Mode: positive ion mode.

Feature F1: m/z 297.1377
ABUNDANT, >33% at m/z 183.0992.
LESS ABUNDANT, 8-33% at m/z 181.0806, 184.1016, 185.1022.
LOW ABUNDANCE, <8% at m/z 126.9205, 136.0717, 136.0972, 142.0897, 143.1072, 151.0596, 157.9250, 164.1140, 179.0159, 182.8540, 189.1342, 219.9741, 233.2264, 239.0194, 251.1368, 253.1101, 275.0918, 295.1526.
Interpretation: By mass alone: 143.1072 C8H15O2+. Eluted at 1.7 min.

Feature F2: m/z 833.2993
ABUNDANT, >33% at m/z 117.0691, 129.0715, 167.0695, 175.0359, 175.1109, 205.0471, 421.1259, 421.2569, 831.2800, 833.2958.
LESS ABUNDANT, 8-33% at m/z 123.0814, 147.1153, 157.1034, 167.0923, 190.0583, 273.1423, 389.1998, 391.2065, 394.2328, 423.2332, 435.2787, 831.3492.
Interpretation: By mass alone: 123.0814 C8H11O+, 117.0691 C9H9+. Eluted at 4.1 min.

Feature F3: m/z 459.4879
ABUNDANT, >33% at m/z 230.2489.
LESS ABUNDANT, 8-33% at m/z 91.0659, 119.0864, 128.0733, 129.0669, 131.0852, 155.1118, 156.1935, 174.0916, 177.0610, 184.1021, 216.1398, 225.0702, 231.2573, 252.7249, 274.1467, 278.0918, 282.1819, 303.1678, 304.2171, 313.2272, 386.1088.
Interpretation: The ion at 230.2489 would be the monomer if this is a proton-bound dimer. By mass alone: 131.0852 C10H11+, 119.0864 C9H11+. Eluted at 4.9 min.

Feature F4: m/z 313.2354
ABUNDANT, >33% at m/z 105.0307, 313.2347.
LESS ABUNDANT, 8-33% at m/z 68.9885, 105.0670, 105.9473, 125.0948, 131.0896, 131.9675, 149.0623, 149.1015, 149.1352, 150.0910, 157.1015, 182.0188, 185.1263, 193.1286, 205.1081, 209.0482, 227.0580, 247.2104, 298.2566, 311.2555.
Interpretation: No confident match or formula. Eluted at 5.7 min.

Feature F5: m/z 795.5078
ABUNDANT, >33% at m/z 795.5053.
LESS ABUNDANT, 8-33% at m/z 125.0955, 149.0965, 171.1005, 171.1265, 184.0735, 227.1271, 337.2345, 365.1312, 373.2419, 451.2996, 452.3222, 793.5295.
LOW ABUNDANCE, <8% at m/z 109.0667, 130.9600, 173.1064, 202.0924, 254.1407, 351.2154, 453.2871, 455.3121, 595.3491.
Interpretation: By mass alone: 149.0965 C10H13O+. Eluted at 5.9 min.

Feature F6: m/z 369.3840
ABUNDANT, >33% at m/z 324.3260 [C21H42NO+].
LESS ABUNDANT, 8-33% at m/z 142.1605, 325.3316, 369.3851 [precursor].
LOW ABUNDANCE, <8% at m/z 63.9366, 91.0523, 109.0978, 119.0839, 134.0384, 143.0884, 149.9426, 167.0696, 169.0881, 173.0908, 197.0280, 207.1009, 208.1237, 211.0773, 283.2617, 350.2361, 367.1399, 367.2123.
Interpretation: Likely formula C23H48N2O ([M+H]+, ion C23H49N2O+). Eluted at 6.0 min.
Chance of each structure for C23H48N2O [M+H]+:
- Stearamidopropyl dimethylamine, CCCCCCCCCCCCCCCCCC(=O)NCCCN(C)C (47%)
- N-[3-(dimethylamino)propyl]-16-methylheptadecanamide, CC(C)CCCCCCCCCCCCCCC(=O)NCCCN(C)C (9%)
- none of these (44%)

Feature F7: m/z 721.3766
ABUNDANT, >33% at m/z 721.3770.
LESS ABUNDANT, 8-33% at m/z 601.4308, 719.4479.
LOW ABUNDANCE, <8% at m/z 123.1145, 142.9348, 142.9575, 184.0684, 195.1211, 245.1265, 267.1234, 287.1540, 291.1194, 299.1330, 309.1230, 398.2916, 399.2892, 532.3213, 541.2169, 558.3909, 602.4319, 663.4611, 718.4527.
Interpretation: Not annotated. Eluted at 6.5 min.

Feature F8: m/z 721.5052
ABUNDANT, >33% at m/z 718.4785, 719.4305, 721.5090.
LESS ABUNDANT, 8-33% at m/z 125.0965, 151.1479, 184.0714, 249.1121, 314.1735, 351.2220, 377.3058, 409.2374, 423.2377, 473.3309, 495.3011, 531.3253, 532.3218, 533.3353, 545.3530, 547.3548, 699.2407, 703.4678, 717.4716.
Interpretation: By mass alone: 151.1479 C11H19+, 125.0965 C8H13O+. Eluted at 6.7 min.

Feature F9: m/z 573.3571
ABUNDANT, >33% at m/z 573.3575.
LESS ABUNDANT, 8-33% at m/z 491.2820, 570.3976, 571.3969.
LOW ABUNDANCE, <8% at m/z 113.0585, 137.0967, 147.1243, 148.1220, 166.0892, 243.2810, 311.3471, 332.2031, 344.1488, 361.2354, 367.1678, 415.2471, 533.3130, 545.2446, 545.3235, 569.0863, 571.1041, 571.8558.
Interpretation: Mass differences fit C2H4 to 545.3235. By mass alone: 147.1243 C5H15N4O+, 137.0967 C9H13O+. Eluted at 6.9 min.

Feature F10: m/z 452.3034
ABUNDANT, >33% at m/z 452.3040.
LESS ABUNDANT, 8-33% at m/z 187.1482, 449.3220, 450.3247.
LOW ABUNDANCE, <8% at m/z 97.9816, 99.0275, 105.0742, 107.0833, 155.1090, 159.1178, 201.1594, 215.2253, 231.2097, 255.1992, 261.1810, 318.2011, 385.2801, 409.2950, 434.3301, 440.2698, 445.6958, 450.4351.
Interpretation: By mass alone: 159.1178 C12H15+. Eluted at 7.3 min.

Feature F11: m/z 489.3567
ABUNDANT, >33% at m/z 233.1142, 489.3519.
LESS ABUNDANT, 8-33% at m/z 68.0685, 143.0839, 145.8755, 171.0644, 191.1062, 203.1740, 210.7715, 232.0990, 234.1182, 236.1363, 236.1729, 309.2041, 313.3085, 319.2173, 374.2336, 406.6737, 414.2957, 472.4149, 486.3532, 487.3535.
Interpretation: Tentative composition C30H49O5+. Some main peaks are unassigned, so the spectrum may be mixed. Eluted at 7.9 min.

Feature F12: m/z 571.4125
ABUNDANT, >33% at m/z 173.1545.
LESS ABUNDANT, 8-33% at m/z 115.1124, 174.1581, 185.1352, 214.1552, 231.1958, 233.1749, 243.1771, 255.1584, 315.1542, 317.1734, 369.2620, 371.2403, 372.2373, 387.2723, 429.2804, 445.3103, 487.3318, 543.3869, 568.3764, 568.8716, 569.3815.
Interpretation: By mass alone: 173.1545 C10H21O2+, 115.1124 C7H15O+. Eluted at 8.0 min.

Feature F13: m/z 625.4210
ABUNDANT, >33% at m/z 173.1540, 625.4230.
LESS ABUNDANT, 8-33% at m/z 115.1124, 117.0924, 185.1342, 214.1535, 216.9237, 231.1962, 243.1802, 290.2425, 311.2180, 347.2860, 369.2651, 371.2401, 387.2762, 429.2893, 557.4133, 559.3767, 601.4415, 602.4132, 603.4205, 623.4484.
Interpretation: By mass alone: 173.1540 C10H21O2+, 115.1124 C7H15O+. Eluted at 8.4 min.

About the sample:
Study organism: Homo sapiens
Instrument: maXis
Study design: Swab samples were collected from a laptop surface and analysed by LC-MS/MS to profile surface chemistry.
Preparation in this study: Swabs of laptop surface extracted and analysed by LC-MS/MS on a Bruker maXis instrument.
Material: laptop surface swab
Setting: laptop surface
Data set: laptop v3
Tags: Laptop
MassIVE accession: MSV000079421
